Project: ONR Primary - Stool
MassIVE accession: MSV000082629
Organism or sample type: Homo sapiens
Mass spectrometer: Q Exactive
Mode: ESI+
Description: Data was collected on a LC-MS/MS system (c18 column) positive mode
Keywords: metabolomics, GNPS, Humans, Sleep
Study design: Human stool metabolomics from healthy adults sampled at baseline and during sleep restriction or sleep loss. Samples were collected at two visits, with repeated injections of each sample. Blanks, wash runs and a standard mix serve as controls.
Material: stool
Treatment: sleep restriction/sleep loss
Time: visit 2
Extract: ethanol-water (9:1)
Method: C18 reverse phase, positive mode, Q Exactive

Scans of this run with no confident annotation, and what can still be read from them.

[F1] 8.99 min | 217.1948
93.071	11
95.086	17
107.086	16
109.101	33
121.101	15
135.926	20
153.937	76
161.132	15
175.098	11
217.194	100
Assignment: Ion formula C16H25+; adduct and structure open. (p = 1.00).
Peak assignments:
  217.194 precursor
  161.132 C12H17+ (loss of C4H8)
  121.101 C9H13+ (loss of C7H12)
  109.101 C8H13+ (loss of C8H12)
  107.086 C8H11+ (loss of C8H14)
  95.086 C7H11+ (loss of C9H14)
  93.071 C7H9+ (loss of C9H16)

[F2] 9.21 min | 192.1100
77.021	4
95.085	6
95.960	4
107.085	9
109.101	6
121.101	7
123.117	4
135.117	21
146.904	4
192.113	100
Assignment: Low-mass fragments fit 123.117 C9H15+, 95.085 C7H11+.

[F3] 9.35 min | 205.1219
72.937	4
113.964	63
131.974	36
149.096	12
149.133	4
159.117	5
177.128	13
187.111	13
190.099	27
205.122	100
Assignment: Likely inorganic or metal-containing ion. (p = 0.80)
